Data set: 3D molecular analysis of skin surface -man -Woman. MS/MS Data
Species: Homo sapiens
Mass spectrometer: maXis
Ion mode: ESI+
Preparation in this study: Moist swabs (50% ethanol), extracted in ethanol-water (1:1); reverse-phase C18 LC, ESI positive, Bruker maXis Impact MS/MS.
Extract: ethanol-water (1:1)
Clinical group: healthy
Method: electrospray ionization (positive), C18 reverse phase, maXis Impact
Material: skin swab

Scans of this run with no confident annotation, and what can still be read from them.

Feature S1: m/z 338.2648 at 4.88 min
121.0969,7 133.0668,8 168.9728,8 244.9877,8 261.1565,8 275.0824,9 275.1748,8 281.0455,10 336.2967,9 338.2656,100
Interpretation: Tentative composition C18H37NNaO3+. Another ion of the same compound would help confirm this.

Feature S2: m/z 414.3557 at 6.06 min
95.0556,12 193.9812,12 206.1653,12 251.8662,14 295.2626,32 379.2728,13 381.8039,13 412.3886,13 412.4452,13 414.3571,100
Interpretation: Tentative composition C24H48NO4+. Another ion of the same compound would help confirm this. Some main peaks are unassigned, so the spectrum may be mixed.

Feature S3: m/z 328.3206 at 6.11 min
109.0978,9 180.1859,9 262.3156,7 280.2950,8 285.2802,14 [C18H37O2+ loss of C2H5N] 292.2990,10 [C20H38N+ loss of 2 H2O] 293.3170,8 310.3087,100 [C20H40NO+ loss of H2O] 310.7600,7 311.3109,27
Interpretation: Tentative composition C20H42NO2+. Estimated probability 0.79.

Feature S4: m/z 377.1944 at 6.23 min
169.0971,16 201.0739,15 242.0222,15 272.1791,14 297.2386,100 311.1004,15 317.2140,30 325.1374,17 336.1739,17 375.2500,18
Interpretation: Tentative composition C16H34NaO6S+. This scan alone may not settle the call. Some main peaks are unassigned, so the spectrum may be mixed.

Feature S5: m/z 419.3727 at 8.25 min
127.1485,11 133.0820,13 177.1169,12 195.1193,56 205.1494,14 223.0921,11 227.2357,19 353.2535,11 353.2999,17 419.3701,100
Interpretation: Tentative composition C24H51O5+. This scan alone may not settle the call.
